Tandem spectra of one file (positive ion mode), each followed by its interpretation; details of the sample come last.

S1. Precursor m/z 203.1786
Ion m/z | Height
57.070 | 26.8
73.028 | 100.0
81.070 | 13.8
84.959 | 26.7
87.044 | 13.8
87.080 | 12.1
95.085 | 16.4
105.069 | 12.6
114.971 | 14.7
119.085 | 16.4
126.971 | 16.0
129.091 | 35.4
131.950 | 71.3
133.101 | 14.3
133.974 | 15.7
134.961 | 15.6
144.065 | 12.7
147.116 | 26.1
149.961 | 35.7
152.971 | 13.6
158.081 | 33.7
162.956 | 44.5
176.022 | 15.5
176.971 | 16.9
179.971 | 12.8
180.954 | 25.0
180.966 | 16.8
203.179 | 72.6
The ion is C15H23+. Some main peaks are unassigned, so the spectrum may be mixed. Elutes at 7.2 min.

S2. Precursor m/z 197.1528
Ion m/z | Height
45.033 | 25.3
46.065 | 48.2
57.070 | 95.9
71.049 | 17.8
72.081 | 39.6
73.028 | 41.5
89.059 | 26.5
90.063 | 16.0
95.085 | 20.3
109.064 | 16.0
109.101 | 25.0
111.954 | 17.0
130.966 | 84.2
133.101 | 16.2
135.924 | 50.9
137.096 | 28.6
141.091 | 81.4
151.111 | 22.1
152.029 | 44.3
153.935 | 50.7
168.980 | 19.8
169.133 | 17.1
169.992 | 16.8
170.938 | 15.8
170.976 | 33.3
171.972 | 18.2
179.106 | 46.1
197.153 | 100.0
Mass differences fit C2H6O to 151.111, C4H8 to 141.091. By mass alone: 169.133 C9H17N2O+, 151.111 C10H15O+, 141.091 C8H13O2+, 137.096 C9H13O+, 109.101 C8H13+, 109.064 C7H9O+, 95.085 C7H11+, 89.059 C4H9O2+, 73.028 C3H5O2+, 71.049 C4H7O+, 57.070 C4H9+, 46.065 C2H8N+, 45.033 C2H5O+. No formula scored well. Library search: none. Elutes at 7.3 min.

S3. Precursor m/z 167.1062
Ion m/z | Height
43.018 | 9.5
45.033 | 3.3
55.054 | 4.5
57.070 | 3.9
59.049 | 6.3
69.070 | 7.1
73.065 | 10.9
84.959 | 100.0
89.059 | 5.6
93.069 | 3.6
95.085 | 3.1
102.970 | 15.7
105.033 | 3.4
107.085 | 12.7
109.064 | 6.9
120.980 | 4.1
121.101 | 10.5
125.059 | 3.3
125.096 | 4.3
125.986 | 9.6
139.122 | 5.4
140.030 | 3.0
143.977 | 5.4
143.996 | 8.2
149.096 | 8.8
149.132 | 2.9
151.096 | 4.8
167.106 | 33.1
Ion C10H15O2+, likely [M+H]+ of C10H14O2; structure open. Some main peaks are unassigned, so the spectrum may be mixed. Elutes at 7.2 min.

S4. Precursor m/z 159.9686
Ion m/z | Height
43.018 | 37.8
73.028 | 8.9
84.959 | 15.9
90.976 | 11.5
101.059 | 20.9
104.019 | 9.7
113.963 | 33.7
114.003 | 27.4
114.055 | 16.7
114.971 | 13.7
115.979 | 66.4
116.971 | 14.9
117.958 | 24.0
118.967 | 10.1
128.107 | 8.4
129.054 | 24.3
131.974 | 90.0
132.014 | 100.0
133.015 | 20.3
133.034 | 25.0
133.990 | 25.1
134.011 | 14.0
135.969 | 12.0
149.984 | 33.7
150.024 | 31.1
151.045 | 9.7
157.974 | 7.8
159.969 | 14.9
Probably not a sample metabolite as such: iron adduct ion, FeC3H6NO3+. Confidence 0.97. Elutes at 7.2 min.

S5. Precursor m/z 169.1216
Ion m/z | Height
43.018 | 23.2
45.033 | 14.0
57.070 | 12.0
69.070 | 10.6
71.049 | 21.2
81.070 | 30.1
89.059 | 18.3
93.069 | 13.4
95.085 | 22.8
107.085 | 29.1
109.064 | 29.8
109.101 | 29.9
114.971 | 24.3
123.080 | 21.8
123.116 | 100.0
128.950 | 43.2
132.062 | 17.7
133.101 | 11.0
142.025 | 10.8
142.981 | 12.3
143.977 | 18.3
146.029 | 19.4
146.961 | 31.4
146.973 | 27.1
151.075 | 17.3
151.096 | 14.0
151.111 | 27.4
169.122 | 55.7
Ion C10H17O2+, likely [M+H]+ of C10H16O2; structure open. Confidence 0.78. Elutes at 7.3 min.
Structure candidates for C10H16O2 [M+H]+, most likely first: 0.29 jasmolactone, CC=CCCC1CCCC(=O)O1; 0.05 Geranic acid, CC(C)=CCCC(C)=CC(=O)O; 0.04 1,2-campholide, CC12CCC(CC(=O)O1)C2(C)C; 0.62 not listed
Fragment ions: 43.018 C2H3O+; 45.033 C2H5O+; 57.070 C4H9+; 69.070 C5H9+; 71.049 C4H7O+ (C6H10O lost); 81.070 C6H9+ (C4H8O2 lost); 93.069 C7H9+ (C3H8O2 lost); 95.085 C7H11+ (C3H6O2 lost); 107.085 C8H11+ (C2H6O2 lost); 109.064 C7H9O+ (C3H8O lost); 109.101 C8H13+ (C2H4O2 lost); 123.080 C8H11O+ (C2H6O lost); 123.116 C9H15+ (CH2O2 lost); 151.111 C10H15O+ (H2O lost); 169.122 C10H17O2+ (precursor)

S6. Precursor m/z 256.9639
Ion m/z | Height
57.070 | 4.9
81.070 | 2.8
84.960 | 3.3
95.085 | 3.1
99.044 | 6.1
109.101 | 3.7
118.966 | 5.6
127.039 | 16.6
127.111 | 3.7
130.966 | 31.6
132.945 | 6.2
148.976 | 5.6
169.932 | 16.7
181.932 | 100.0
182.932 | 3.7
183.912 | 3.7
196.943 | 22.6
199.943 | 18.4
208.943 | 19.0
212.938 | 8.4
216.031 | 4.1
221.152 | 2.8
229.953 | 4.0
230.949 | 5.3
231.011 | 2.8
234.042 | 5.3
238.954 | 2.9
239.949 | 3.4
Likely inorganic or metal-containing ion. Confidence 0.80. Elutes at 7.3 min.

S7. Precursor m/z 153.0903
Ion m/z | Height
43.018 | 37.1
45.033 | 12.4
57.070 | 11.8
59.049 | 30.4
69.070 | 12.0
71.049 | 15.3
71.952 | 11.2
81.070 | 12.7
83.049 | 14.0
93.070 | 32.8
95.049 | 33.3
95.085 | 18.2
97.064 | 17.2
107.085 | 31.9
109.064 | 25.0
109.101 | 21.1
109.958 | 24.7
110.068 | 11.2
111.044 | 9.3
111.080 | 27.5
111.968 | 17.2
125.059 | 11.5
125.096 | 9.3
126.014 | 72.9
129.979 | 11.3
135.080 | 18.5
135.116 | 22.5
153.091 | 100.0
Ion C9H13O2+, likely [M+H]+ of C9H12O2; structure open. Confidence 0.94. Elutes at 7.3 min.
Fragment ions: 43.018 C2H3O+; 45.033 C2H5O+; 57.070 C4H9+ (C5H4O2 lost); 59.049 C3H7O+ (C6H6O lost); 69.070 C5H9+ (C4H4O2 lost); 71.049 C4H7O+ (C5H6O lost); 81.070 C6H9+ (C3H4O2 lost); 83.049 C5H7O+ (C4H6O lost); 93.070 C7H9+ (C2H4O2 lost); 95.049 C6H7O+ (C3H6O lost); 95.085 C7H11+ (C2H2O2 lost); 97.064 C6H9O+ (C3H4O lost); 107.085 C8H11+ (CH2O2 lost); 109.064 C7H9O+ (C2H4O lost); 109.101 C8H13+ (CO2 lost); 111.044 C6H7O2+ (C3H6 lost); 111.080 C7H11O+ (C2H2O lost); 125.059 C7H9O2+ (C2H4 lost); 125.096 C8H13O+ (CO lost); 135.080 C9H11O+ (H2O lost); 153.091 C9H13O2+ (precursor)

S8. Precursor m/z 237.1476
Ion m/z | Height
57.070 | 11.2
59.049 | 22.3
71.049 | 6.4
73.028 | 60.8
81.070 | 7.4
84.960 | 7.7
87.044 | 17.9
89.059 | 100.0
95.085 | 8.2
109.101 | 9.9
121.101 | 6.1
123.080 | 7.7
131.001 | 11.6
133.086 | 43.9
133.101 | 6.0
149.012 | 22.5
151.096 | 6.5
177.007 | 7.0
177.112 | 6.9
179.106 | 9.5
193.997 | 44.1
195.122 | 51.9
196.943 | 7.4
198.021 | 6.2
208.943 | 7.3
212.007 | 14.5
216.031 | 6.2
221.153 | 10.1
Ion C14H21O3+, likely [M+H]+ of C14H20O3; structure open. Confidence 0.87. Elutes at 7.3 min.
Fragment ions: 57.070 C4H9+; 59.049 C3H7O+; 71.049 C4H7O+; 73.028 C3H5O2+; 81.070 C6H9+; 87.044 C4H7O2+; 95.085 C7H11+; 109.101 C8H13+; 121.101 C9H13+; 123.080 C8H11O+; 179.106 C11H15O2+ (C3H6O lost)

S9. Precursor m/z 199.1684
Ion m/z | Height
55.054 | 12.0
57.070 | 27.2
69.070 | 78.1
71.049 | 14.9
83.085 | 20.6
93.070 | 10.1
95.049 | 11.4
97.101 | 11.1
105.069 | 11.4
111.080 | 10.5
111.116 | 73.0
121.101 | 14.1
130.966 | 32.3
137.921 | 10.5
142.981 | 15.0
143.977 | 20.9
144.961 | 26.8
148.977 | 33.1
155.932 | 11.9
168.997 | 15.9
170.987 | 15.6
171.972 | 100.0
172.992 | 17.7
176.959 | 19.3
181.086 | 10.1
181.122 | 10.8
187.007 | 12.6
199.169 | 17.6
The ion is C12H23O2+. Elutes at 7.3 min.

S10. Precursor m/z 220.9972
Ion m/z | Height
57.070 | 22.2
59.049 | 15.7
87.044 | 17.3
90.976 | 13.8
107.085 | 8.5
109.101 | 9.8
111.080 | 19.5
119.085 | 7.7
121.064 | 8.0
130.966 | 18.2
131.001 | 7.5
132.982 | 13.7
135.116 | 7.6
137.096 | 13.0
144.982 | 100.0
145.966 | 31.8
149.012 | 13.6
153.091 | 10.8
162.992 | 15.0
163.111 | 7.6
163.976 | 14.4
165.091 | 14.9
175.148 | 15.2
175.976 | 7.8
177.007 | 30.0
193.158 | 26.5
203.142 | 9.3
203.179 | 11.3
Mass differences fit CO2 to 177.007, C2H5NO2 to 145.966. No formula scored well. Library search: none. Elutes at 7.3 min.

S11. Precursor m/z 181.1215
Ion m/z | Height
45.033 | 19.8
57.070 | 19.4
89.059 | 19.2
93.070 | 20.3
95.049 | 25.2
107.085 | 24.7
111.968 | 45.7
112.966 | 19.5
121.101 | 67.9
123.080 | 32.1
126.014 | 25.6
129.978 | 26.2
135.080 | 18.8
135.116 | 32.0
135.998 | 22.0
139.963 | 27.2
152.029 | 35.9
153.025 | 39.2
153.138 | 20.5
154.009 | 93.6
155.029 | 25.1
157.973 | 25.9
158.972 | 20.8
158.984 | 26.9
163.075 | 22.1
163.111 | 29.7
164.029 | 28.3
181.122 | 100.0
Ion C11H17O2+, likely [M+H]+ of C11H16O2; structure open. Elutes at 7.3 min.

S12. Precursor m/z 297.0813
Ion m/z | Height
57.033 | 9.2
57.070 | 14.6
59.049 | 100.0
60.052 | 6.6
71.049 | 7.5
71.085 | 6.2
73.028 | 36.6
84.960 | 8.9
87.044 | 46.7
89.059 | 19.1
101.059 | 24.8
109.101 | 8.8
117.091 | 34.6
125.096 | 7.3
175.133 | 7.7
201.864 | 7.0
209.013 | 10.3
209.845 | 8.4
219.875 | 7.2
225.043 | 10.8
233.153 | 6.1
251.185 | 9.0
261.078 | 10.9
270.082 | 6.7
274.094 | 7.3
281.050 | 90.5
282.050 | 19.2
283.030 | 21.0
By mass alone: 101.059 C5H9O2+, 89.059 C4H9O2+, 87.044 C4H7O2+, 73.028 C3H5O2+, 71.085 C5H11+, 71.049 C4H7O+, 59.049 C3H7O+, 57.070 C4H9+, 57.033 C3H5O+. No formula scored well. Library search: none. Elutes at 7.3 min.

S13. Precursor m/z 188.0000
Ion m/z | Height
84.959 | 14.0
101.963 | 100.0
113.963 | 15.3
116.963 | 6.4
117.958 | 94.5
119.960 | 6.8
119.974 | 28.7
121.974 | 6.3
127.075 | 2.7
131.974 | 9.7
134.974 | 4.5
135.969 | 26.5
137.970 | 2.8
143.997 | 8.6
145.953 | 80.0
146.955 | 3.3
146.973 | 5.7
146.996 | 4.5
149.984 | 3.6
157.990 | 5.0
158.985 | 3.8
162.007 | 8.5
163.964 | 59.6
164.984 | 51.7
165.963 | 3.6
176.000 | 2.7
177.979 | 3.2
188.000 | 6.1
Likely inorganic or metal-containing ion. Confidence 0.80. Elutes at 7.2 min.

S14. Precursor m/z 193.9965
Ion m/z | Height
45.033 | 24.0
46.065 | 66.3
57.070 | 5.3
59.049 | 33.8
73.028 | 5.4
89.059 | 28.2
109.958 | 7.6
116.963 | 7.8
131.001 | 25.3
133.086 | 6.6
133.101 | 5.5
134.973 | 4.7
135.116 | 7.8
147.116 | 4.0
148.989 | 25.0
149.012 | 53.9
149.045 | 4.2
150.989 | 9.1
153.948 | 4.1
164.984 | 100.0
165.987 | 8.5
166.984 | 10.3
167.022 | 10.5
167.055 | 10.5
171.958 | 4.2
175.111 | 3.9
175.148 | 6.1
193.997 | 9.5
By mass alone: 45.033 C2H5O+. No formula scored well. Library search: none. Elutes at 7.2 min.

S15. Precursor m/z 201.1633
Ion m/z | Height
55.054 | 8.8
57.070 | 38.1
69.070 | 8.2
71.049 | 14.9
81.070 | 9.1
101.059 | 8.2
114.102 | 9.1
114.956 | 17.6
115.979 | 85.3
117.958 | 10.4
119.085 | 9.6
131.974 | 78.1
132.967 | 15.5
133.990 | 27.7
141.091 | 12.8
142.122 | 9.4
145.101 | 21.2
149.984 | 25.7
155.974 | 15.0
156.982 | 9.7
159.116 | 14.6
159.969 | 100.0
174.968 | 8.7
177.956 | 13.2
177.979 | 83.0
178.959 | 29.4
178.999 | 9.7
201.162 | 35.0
Best ion formula, uncertain: C15H21+. Some main peaks are unassigned, so the spectrum may be mixed. Elutes at 7.3 min.

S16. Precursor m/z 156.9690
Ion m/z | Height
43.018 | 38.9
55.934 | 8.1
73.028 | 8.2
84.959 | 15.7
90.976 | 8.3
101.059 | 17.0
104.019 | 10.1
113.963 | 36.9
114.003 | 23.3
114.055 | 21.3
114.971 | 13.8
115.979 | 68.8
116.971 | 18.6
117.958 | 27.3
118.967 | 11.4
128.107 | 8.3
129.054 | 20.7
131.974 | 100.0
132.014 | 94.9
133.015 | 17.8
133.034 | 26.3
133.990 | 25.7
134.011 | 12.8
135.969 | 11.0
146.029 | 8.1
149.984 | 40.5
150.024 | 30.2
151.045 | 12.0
Probably not a sample metabolite as such: iron adduct ion, FeC3H5N2O2+. Confidence 0.97. Elutes at 7.2 min.

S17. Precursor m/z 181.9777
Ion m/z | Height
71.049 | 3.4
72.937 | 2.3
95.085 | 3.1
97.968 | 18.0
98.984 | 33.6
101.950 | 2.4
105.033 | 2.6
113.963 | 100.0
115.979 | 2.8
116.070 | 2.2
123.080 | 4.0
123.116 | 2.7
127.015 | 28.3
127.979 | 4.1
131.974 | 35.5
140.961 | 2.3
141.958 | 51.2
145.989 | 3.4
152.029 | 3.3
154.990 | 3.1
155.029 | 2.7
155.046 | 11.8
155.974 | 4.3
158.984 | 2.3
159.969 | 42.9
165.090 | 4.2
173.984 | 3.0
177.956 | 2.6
Likely inorganic or metal-containing ion. Confidence 0.80. Elutes at 7.2 min.

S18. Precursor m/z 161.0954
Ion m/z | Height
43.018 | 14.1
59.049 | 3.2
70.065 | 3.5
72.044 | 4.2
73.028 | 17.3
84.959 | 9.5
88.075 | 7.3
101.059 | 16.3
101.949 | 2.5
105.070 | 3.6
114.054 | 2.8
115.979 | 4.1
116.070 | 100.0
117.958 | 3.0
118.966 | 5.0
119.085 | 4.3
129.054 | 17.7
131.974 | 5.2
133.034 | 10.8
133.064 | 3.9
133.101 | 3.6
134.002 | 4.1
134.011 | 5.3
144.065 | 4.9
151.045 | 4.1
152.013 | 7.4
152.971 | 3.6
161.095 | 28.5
The ion is C11H13O+. Another ion of the same compound would help confirm this. Some main peaks are unassigned, so the spectrum may be mixed. Elutes at 7.3 min.

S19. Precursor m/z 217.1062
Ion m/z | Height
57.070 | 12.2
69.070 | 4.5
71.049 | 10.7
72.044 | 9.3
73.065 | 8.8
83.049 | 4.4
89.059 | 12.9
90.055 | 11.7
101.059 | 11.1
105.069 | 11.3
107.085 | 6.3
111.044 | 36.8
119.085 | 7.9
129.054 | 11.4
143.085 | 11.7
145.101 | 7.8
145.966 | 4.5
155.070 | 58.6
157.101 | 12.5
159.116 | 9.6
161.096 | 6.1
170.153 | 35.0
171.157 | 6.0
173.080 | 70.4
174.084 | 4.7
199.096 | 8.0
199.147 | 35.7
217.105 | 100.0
Best ion formula, uncertain: C10H17O5+. Confidence 0.81. Elutes at 7.3 min.
Fragment ions: 57.070 C4H9+; 69.070 C5H9+; 71.049 C4H7O+; 73.065 C4H9O+; 83.049 C5H7O+; 89.059 C4H9O2+; 101.059 C5H9O2+; 105.069 C8H9+; 107.085 C8H11+; 111.044 C6H7O2+; 119.085 C9H11+ (CH6O5 lost); 129.054 C6H9O3+ (C4H8O2 lost); 155.070 C8H11O3+ (C2H6O2 lost); 173.080 C8H13O4+ (C2H4O lost); 199.096 C10H15O4+ (H2O lost); 217.105 C10H17O5+ (precursor)

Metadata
Sample origin: Archangium primigenium
Acquired on: Orbitrap Fusion
Method: Orbitrap Fusion
Title: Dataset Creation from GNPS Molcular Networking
